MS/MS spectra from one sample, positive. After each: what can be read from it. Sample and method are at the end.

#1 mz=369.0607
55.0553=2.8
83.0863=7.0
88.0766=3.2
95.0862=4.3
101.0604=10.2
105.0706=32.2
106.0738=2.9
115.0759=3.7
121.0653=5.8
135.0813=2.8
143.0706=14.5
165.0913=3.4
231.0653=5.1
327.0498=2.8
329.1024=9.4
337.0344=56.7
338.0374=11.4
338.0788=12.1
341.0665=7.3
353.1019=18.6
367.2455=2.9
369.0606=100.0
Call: Losses from the precursor: CO to 341.0665. Low-mass fragments fit 121.0653 C8H9O+, 115.0759 C6H11O2+, 105.0706 C8H9+, 101.0604 C5H9O2+, 95.0862 C7H11+, 88.0766 C4H10NO+, 83.0863 C6H11+. Observed at 11.3 min.

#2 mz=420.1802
101.0604=6.6 "C5H9O2+"
105.0707=7.6 "C8H9+"
247.1122=11.2 "C18H15O+ (C7H11NO4 lost)"
255.1385=7.0 "C17H19O2+ (C8H7NO3 lost)"
257.1343=4.9 "C20H17+ (C5H9NO5 lost)"
272.1438=7.6 "C20H18N+ (C5H8O5 lost)"
273.0910=20.8 "C19H13O2+ (C6H13NO3 lost)"
275.1062=7.9 "C19H15O2+ (C6H11NO3 lost)"
283.1332=5.0 "C18H19O3+ (C7H7NO2 lost)"
285.1147=7.2
286.1219=7.0
300.1384=100.0 "C21H18NO+ (C4H8O4 lost)"
301.1453=97.3 "C18H21O4+ (C7H5NO lost)"
302.1495=20.2
313.1100=18.3 "C21H15NO2+•"
328.1334=81.9 "C22H18NO2+ (C3H8O3 lost)"
329.1367=19.5
360.1596=43.5 "C23H22NO3+ (C2H4O2 lost)"
361.1656=15.6
376.2597=30.5
377.2615=5.5
420.1793=7.7 "C25H26NO5+ (precursor)"
Call: C25H26NO5+; most likely C25H25NO5 as [M+H]+. No structure assigned. Observed at 11.3 min.

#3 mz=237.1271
57.0710=10.5 "C4H9+ (C13H8O lost)"
73.0660=6.2 "C4H9O+ (C13H8 lost)"
83.0864=12.2 "C6H11+ (C11H6O lost)"
89.0606=10.1
105.0706=6.7 "C8H9+ (C9H8O lost)"
121.0288=8.3
121.1017=9.2 "C9H13+ (C8H4O lost)"
135.1172=13.1
174.9917=9.5
181.1224=19.2
191.1063=8.6
193.0023=10.0
194.1093=17.6 "C15H14+•"
196.0886=7.9
209.1328=92.7 "C16H17+ (CO lost)"
210.1364=16.4
211.1121=43.1 "C15H15O+ (C2H2 lost)"
219.0655=14.3
222.1040=8.5
235.1159=7.3
235.1693=14.1
237.1276=100.0 "C17H17O+ (precursor)"
Call: Ion formula probably C17H17O+. Observed at 11.4 min.

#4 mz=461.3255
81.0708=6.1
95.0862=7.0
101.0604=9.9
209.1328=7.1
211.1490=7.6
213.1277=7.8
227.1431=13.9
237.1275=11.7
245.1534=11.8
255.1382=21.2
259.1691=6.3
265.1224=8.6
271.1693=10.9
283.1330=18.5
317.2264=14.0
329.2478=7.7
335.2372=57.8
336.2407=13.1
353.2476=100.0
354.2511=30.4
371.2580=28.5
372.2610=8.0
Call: The ion is C28H45O5+. Much of the strong signal is not assigned to this ion. Observed at 11.4 min.

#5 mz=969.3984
167.0321=1.1
222.0662=1.5
239.0912=2.9
252.0479=2.0
267.1357=7.6
332.1108=12.9 "C15H19NNaO6+"
333.1132=2.7
335.1255=12.3
336.1284=2.9
342.0949=2.5
352.1525=4.5 "C19H23NNaO4+"
400.1520=1.1
408.1800=1.3
418.1628=4.1 "C23H25NNaO5+"
419.1646=1.2
436.1727=2.5
468.1993=2.8
478.1841=4.0
479.1868=1.2
496.1942=100.0
497.1975=28.0
498.2006=2.7
Call: Ion formula probably C50H62N2NaO16+. Observed at 11.4 min.

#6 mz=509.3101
81.0708=6.9 "C6H9+"
95.0863=6.4 "C7H11+"
105.0705=6.2 "C8H9+"
109.1015=5.7 "C8H13+"
135.0809=8.5 "C9H11O+"
135.1171=7.7 "C10H15+"
149.1330=7.3 "C11H17+"
163.1481=5.7 "C12H19+"
195.1385=6.6 "C12H19O2+"
215.1799=9.7 "C16H23+"
221.1538=10.6 "C14H21O2+"
247.1691=10.1 "C16H23O2+"
261.1854=5.7 "C17H25O2+"
275.2013=6.3 "C18H27O2+"
321.2581=5.8
339.2678=7.0 "C24H35O+ (C4H10O7 lost)"
355.2633=13.0 "C24H35O2+ (C4H10O6 lost)"
357.2789=100.0 "C24H37O2+ (C4H8O6 lost)"
358.2821=27.9
367.3206=19.7
369.3358=5.7
468.1102=8.8
Call: C28H45O8+; most likely C28H44O8 as [M+H]+. No structure assigned. Observed at 11.4 min.

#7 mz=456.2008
185.1329=47.2 "C14H17+"
211.1122=15.3 "C15H15O+"
213.1277=17.3 "C15H17O+"
237.1276=40.1 "C17H17O+"
239.1066=21.8 "C16H15O2+"
243.1377=17.4 "C16H19O2+"
245.1538=15.1 "C16H21O2+"
253.1225=18.7 "C17H17O2+"
263.1068=67.7 "C18H15O2+ (C7H15NO5 lost)"
264.1105=15.1
265.1224=100.0 "C18H17O2+ (C7H13NO5 lost)"
266.1262=20.6
267.1375=15.0 "C18H19O2+ (C7H11NO5 lost)"
281.1170=15.9 "C18H17O3+ (C7H13NO4 lost)"
290.1543=13.4 "C20H20NO+ (C5H10O6 lost)"
313.1429=13.7 "C19H21O4+ (C6H9NO3 lost)"
318.1490=40.6 "C21H20NO2+ (C4H10O5 lost)"
336.1598=24.8 "C21H22NO3+ (C4H8O4 lost)"
346.1432=16.9 "C22H20NO3+ (C3H10O4 lost)"
364.1541=11.7 "C22H22NO4+ (C3H8O3 lost)"
378.1706=18.6 "C23H24NO4+ (C2H6O3 lost)"
396.1802=11.9 "C23H26NO5+ (C2H4O2 lost)"
Call: C25H30NO7+; most likely C25H29NO7 as [M+H]+. No structure assigned. Observed at 11.4 min.

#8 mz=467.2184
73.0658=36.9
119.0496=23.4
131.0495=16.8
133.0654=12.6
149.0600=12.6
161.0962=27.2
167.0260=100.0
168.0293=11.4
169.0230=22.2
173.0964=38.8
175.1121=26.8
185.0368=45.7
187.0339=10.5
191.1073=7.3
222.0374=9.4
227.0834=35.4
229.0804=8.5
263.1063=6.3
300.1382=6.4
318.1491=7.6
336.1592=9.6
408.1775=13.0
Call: Low-mass fragments fit 73.0658 C4H9O+. Observed at 11.4 min.

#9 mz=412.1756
105.0705=5.8 "C8H9+"
159.1170=11.0 "C12H15+"
183.1172=11.3 "C14H15+"
185.1329=26.9 "C14H17+"
196.0611=8.7 "C9H10NO4+"
211.1120=19.2 "C15H15O+"
213.1276=42.8 "C15H17O+ (C8H9NO5 lost)"
239.1067=100.0 "C16H15O2+ (C7H11NO4 lost)"
240.1102=17.1
245.1536=5.6 "C16H21O2+ (C7H5NO4 lost)"
253.1226=8.0 "C17H17O2+ (C6H9NO4 lost)"
263.1068=10.7 "C18H15O2+ (C5H11NO4 lost)"
265.1233=9.7 "C18H17O2+ (C5H9NO4 lost)"
293.1539=6.5 "C20H21O2+ (C3H5NO4 lost)"
316.1334=6.0 "C21H18NO2+ (C2H8O4 lost)"
318.1488=9.0 "C21H20NO2+ (C2H6O4 lost)"
319.1320=9.2
325.1434=6.8 "C20H21O4+ (C3H5NO2 lost)"
336.1595=16.1 "C21H22NO3+ (C2H4O3 lost)"
346.1436=5.9 "C22H20NO3+ (CH6O3 lost)"
354.1695=6.4 "C21H24NO4+ (C2H2O2 lost)"
364.1552=7.5 "C22H22NO4+ (CH4O2 lost)"
Call: C23H26NO6+; most likely C23H25NO6 as [M+H]+. No structure assigned. Observed at 11.4 min.

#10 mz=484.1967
73.0658=58.5 "C4H9O+"
119.0495=27.2 "C8H7O+"
131.0496=16.9 "C9H7O+"
133.0651=17.1 "C9H9O+"
149.0599=17.2 "C9H9O2+"
161.0962=46.2 "C11H13O+"
165.0913=70.2 "C10H13O2+"
167.0260=100.0
169.0231=18.7
173.0964=77.3 "C12H13O+"
175.1120=63.2 "C12H15O+"
185.0369=45.4
185.1329=25.7 "C14H17+"
191.1070=23.9 "C12H15O2+"
213.1280=21.9 "C15H17O+"
227.0835=91.5
229.0803=24.1
239.1068=21.4 "C16H15O2+"
263.1066=19.6 "C18H15O2+"
265.1224=23.9 "C18H17O2+"
318.1482=21.0 "C18H22O5+•"
336.1598=17.3 "C21H22NO3+ (C5H8O5 lost)"
Call: C26H30NO8+; most likely C26H29NO8 as [M+H]+. No structure assigned. A better scan would help confirm this. Observed at 11.4 min.

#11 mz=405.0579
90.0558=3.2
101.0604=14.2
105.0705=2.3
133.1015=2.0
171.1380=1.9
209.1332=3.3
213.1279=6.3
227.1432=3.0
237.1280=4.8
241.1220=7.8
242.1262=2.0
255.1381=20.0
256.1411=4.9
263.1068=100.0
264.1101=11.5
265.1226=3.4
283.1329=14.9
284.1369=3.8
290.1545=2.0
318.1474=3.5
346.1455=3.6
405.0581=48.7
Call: Ion formula probably C20H14NaO8+. This ion alone may not settle the call. Much of the strong signal is not assigned to this ion. Observed at 11.4 min.

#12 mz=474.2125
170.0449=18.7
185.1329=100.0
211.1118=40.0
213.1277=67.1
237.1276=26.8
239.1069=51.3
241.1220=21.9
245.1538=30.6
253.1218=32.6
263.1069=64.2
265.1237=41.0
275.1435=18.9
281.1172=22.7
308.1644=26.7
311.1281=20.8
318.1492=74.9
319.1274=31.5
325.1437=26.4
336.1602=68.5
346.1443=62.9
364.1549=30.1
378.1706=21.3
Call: Likely calcium adduct ion: CaC16H39N4O7Cl+. Observed at 11.4 min.

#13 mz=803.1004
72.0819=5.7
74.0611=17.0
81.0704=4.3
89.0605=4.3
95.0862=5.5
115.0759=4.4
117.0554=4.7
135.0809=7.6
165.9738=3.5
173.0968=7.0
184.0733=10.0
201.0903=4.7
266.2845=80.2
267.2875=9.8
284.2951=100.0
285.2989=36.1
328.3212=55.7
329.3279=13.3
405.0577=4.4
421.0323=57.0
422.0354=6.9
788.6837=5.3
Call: Low-mass fragments fit 135.0809 C9H11O+, 95.0862 C7H11+, 74.0611 C3H8NO+. Observed at 11.4 min.

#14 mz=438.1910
122.0243=4.0 "C6H4NO2+"
237.1274=4.5 "C17H17O+"
247.1122=7.5 "C18H15O+ (C7H13NO5 lost)"
263.1068=100.0 "C18H15O2+ (C7H13NO4 lost)"
264.1107=21.0
265.1223=13.4 "C18H17O2+ (C7H11NO4 lost)"
275.1060=6.7
290.1539=5.1 "C20H20NO+ (C5H8O5 lost)"
300.1389=29.5 "C21H18NO+ (C4H10O5 lost)"
301.1469=37.3 "C21H19NO+•"
302.1523=15.6
303.1321=3.8
318.1494=23.2 "C21H20NO2+ (C4H8O4 lost)"
319.1540=6.7
328.1336=23.7 "C22H18NO2+ (C3H10O4 lost)"
329.1364=4.2
346.1440=15.0 "C22H20NO3+ (C3H8O3 lost)"
347.1475=5.9
360.1591=13.7 "C23H22NO3+ (C2H6O3 lost)"
361.1664=6.9 "C20H25O6+ (C5H3N lost)"
378.1704=13.5 "C23H24NO4+ (C2H4O2 lost)"
406.1636=4.6
Call: C25H28NO6+; most likely C25H27NO6 as [M+H]+. No structure assigned. Observed at 11.5 min.

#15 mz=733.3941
69.0710=3.6
81.0710=3.7
95.0864=3.1
135.0809=100.0 "C9H11O+"
136.0844=8.1
173.0963=14.8 "C12H13O+"
184.0738=8.7
187.0734=6.3
191.1071=8.5 "C12H15O2+"
209.1176=63.4 "C12H17O3+"
210.1214=8.1
281.1761=3.4
325.1801=22.4 "C21H25O3+"
326.1840=5.1
339.2897=6.2 "C21H39O3+"
340.2933=6.7
351.1572=24.7
352.1606=6.6
368.3229=3.4
405.0590=3.5
493.2581=12.0 "C30H37O6+"
494.2623=4.7
Call: [M+H]+ of C43H56O10; a weak lead is CC(C)(c1ccc(OCC(O)CO)cc1)c1ccc(OCC(O)CCCC(O)COc2ccc(C(C)(C)c3ccc(OCC(O)CO)cc3)cc2)cc1 or something close to it. Observed at 11.5 min.

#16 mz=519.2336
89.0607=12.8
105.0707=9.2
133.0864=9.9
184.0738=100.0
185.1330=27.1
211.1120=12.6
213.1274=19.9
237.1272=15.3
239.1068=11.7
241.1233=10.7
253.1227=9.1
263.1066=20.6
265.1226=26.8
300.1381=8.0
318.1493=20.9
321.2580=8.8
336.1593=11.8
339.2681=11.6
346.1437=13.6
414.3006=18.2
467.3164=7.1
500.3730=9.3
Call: Low-mass fragments fit 133.0864 C6H13O3+, 105.0707 C8H9+, 89.0607 C4H9O2+. Candidate ion formulas, none certain: C26H35N2O9+ (85% of fragment height); C29H36NaO7+ (85% of fragment height). Observed at 11.5 min.

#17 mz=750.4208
73.0660=2.4
107.0499=1.8
133.0653=1.6
135.0809=100.0 "C9H11O+"
136.0843=9.2
147.0809=2.8
161.0962=1.7
173.0964=14.9 "C12H13O+"
174.0997=2.0
184.0737=3.4
191.1069=10.3 "C12H15O2+"
209.1176=84.1 "C12H17O3+"
210.1210=10.8
263.1645=3.2
281.1758=6.2 "C16H25O4+"
325.1802=28.1 "C21H25O3+"
326.1841=6.4
327.1942=2.1
405.0567=1.9
457.2375=2.4
493.2587=31.2 "C30H37O6+"
494.2621=10.3
Call: [M+NH4]+ of C43H56O10; a weak lead is CC(C)(c1ccc(OCC(O)CO)cc1)c1ccc(OCC(O)CCCC(O)COc2ccc(C(C)(C)c3ccc(OCC(O)CO)cc3)cc2)cc1 or something close to it. Observed at 11.5 min.

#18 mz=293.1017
71.0866=1.7
73.0659=6.3 "C4H9O+"
85.0291=2.3
101.0607=2.1
105.0706=44.9 "C8H9+ (C7H8O6 lost)"
106.0740=3.9
107.0500=2.5 "C7H7O+ (C8H10O5 lost)"
107.0862=10.0 "C8H11+ (C7H6O6 lost)"
120.0815=5.7
135.0811=4.9 "C9H11O+ (C6H6O5 lost)"
163.0753=4.9 "C10H11O2+ (C5H6O4 lost)"
177.0914=1.7
193.0501=6.8 "C10H9O4+ (C5H8O2 lost)"
211.0160=2.1
213.1280=3.5
220.0215=2.4
221.0447=59.4 "C11H9O5+ (C4H8O lost)"
221.1171=2.5 "C13H17O3+ (C2O3 lost)"
222.0481=7.9
229.0259=10.1
238.0311=35.0
293.1022=100.0 "C15H17O6+ (precursor)"
Call: Ion formula probably C15H17O6+. Observed at 11.5 min.

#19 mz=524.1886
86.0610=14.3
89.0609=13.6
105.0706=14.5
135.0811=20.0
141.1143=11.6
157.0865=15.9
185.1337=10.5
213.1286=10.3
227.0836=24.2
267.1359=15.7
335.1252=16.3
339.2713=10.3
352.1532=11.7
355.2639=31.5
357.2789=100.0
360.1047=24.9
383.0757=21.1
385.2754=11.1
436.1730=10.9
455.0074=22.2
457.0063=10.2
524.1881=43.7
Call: Low-mass fragments fit 157.0865 C8H13O3+, 135.0811 C9H11O+, 105.0706 C8H9+, 86.0610 C4H8NO+. Observed at 11.5 min.

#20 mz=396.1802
86.0973=79.8 "C5H12N+"
105.0706=15.5 "C8H9+"
128.1075=16.9 "C7H14NO+"
132.1024=62.8 "C6H14NO2+"
151.1120=100.0 "C10H15O+"
170.0449=29.2 "C7H8NO4+"
185.1329=82.8 "C14H17+"
211.1123=53.3 "C15H15O+ (C8H11NO4 lost)"
213.1275=33.9 "C15H17O+ (C8H9NO4 lost)"
235.1124=17.1 "C17H15O+ (C6H11NO4 lost)"
239.1067=44.2 "C16H15O2+ (C7H11NO3 lost)"
253.1226=21.9 "C17H17O2+ (C6H9NO3 lost)"
263.1069=54.4 "C18H15O2+ (C5H11NO3 lost)"
278.2118=60.6
279.1020=19.1 "C18H15O3+ (C5H11NO2 lost)"
308.1644=21.6 "C20H22NO2+ (C3H4O3 lost)"
318.1494=38.6 "C21H20NO2+ (C2H6O3 lost)"
336.1594=45.5 "C21H22NO3+ (C2H4O2 lost)"
346.1435=19.4 "C22H20NO3+ (CH6O2 lost)"
364.1553=15.6 "C22H22NO4+ (CH4O lost)"
377.2628=77.0
378.2653=26.4
Call: Ion formula probably C23H26NO5+. Observed at 11.5 min.

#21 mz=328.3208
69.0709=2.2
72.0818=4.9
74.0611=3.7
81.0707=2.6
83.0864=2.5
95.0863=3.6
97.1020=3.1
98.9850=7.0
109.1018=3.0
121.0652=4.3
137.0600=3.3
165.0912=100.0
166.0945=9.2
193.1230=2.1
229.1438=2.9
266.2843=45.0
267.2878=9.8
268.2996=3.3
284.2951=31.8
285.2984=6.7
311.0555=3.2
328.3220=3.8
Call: The ion is C20H42NO2+. Observed at 11.5 min.

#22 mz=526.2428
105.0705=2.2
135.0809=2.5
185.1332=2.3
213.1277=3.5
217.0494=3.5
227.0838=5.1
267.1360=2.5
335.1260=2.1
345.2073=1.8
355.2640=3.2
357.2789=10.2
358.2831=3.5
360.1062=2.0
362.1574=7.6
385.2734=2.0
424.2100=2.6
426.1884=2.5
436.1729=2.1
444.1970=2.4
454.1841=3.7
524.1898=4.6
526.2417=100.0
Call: Low-mass fragments fit 135.0809 C9H11O+, 105.0705 C8H9+. Observed at 11.5 min.

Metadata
Sample origin: Fusarium fujikuroi
Instrument: Q Exactive
Treatment: unconditioned medium control
Material: culture extract
Medium: low-nitrogen ICI medium (6 mM NH4NO3)
Data set: Fusarium
